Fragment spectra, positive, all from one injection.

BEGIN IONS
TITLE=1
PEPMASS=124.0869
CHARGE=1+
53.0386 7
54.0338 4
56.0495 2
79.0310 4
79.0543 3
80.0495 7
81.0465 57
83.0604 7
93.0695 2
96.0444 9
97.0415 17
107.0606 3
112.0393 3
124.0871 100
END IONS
C6H10N3+; most likely C6H9N3 as [M+H]+. No structure assigned. It comes off at 554 s. Collision energy 35.

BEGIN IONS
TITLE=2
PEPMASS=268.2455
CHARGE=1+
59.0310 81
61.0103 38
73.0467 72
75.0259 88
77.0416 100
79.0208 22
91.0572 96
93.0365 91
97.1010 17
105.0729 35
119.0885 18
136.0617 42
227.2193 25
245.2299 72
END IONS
No confident match or formula. It comes off at 554 s. Collision energy 35.

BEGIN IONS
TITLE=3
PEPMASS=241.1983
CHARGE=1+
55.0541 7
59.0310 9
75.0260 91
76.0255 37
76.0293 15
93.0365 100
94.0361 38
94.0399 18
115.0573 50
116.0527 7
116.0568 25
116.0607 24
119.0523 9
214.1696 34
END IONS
Fragments with one fitting formula: 55.0541 C4H7+. It comes off at 556 s. Collision energy 35.

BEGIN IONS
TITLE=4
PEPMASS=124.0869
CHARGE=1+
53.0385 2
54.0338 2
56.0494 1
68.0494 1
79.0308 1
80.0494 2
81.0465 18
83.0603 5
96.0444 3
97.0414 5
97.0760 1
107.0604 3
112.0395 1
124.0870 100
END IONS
C6H10N3+; most likely C6H9N3 as [M+H]+. No structure assigned. The spectrum may be mixed. It comes off at 558 s. Collision energy 35.

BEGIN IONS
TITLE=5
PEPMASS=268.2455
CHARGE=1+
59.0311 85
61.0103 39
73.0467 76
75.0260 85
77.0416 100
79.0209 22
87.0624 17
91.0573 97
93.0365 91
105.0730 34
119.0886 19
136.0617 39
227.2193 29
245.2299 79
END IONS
Not annotated. It comes off at 561 s. Collision energy 35.

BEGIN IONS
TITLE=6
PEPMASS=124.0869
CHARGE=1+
53.0385 2 C4H5+ (C2H5N3 lost)
54.0338 2 C3H4N+ (C3H6N2 lost)
56.0494 2 C3H6N+ (C3H4N2 lost)
68.0494 1 C4H6N+ (C2H4N2 lost)
79.0307 1
80.0494 2 C5H6N+ (CH4N2 lost)
81.0443 2 C4H5N2+ (C2H5N lost)
81.0464 12
83.0603 6 C4H7N2+ (C2H3N lost)
96.0443 2
97.0414 3
97.0761 1 C5H9N2+ (HCN lost)
107.0604 3 C6H7N2+ (NH3 lost)
124.0869 100 C6H10N3+ (precursor)
END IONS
Composition C6H10N3+; not identified further. Estimated probability 1.00. It comes off at 561 s. Collision energy 35.

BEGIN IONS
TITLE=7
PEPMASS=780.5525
86.0965 9 C5H12N+
125.0000 6
146.9821 21 C2H5NaO4P+
184.0737 100
575.5037 8 C37H67O4+
597.4861 16
721.4784 24 C39H71NaO8P+ (C3H9N lost)
780.5526 99 C42H80NNaO8P+ (precursor)
END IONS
Tentative composition C42H80NNaO8P+. Class: Glycerophospholipids. Estimated probability 0.62. It comes off at 563 s. Collision energy 35.

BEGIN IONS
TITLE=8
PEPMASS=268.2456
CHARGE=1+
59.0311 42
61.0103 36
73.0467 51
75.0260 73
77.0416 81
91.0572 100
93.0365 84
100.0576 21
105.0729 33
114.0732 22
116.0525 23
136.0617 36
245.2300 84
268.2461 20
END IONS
Unknown. It comes off at 564 s. Collision energy 35.

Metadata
Organism: Homo sapiens
Mass spectrometer: Thermo Orbitrap Fusion Lumos Tribrid
Clinical group: leukemia
Material: pre-infusion CD19 CAR-T cells
Method: reversed-phase positive mode
Sample: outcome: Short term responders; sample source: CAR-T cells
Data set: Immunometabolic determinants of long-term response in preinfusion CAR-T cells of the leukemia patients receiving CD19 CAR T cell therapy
